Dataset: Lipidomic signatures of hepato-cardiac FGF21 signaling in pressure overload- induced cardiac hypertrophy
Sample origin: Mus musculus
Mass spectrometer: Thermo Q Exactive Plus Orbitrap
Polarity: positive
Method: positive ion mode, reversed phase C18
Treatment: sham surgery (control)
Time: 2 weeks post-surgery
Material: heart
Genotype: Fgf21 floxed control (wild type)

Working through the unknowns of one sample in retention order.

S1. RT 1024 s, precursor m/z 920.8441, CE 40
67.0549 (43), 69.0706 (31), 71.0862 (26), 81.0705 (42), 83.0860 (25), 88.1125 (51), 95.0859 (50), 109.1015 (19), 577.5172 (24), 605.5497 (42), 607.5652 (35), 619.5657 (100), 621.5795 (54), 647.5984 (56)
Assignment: Low-mass fragments fit 109.1015 C8H13+, 95.0859 C7H11+, 88.1125 C5H14N+, 83.0860 C6H11+, 81.0705 C6H9+, 71.0862 C5H11+, 69.0706 C5H9+, 67.0549 C5H7+. The spectrum may be mixed.

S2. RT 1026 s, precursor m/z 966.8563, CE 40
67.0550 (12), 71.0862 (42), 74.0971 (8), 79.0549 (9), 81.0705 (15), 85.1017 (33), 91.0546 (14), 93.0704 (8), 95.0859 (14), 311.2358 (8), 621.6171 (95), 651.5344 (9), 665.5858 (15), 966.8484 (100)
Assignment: Tentative composition C61H114NaO6+. The spectrum may be mixed.

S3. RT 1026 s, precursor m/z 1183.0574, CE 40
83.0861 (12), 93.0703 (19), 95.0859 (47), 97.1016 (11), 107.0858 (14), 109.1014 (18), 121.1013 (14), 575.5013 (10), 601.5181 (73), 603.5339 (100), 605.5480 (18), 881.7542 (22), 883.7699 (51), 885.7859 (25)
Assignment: Low-mass fragments fit 121.1013 C9H13+, 109.1014 C8H13+, 107.0858 C8H11+, 97.1016 C7H13+, 95.0859 C7H11+, 93.0703 C7H9+, 83.0861 C6H11+.

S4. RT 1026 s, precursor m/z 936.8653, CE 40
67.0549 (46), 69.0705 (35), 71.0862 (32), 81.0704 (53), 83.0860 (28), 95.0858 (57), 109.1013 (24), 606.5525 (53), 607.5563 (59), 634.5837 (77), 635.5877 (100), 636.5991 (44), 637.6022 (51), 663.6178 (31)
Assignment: Low-mass fragments fit 109.1013 C8H13+, 95.0858 C7H11+, 83.0860 C6H11+, 81.0704 C6H9+, 71.0862 C5H11+, 69.0705 C5H9+, 67.0549 C5H7+. The spectrum may be mixed.

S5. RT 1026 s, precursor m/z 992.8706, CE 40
74.0971 (17), 85.1017 (20, C6H13+), 102.1280 (100), 647.6326 (4, C43H83O3+), 992.8649 (22, precursor)
Assignment: Tentative composition C64H114NO6+. (p = 0.67) The spectrum may be mixed.

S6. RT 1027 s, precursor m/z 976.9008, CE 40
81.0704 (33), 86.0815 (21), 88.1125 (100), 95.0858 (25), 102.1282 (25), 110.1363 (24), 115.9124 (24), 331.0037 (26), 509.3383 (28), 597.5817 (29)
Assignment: Low-mass fragments fit 102.1282 C6H16N+, 95.0858 C7H11+, 88.1125 C5H14N+, 81.0704 C6H9+. The spectrum may be mixed.

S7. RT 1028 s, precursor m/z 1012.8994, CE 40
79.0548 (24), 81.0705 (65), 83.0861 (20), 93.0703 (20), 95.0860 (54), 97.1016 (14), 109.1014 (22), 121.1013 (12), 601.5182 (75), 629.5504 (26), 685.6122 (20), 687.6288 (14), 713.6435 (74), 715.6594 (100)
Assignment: Low-mass fragments fit 121.1013 C9H13+, 109.1014 C8H13+, 97.1016 C7H13+, 95.0860 C7H11+, 93.0703 C7H9+, 83.0861 C6H11+, 81.0705 C6H9+, 79.0548 C6H7+. The spectrum may be mixed.

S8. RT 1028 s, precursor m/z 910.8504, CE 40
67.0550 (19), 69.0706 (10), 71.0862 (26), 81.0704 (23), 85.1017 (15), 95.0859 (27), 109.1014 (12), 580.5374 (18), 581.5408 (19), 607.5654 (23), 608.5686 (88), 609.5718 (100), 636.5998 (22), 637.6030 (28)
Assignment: Low-mass fragments fit 109.1014 C8H13+, 95.0859 C7H11+, 85.1017 C6H13+, 81.0704 C6H9+, 71.0862 C5H11+, 69.0706 C5H9+, 67.0550 C5H7+. The spectrum may be mixed.
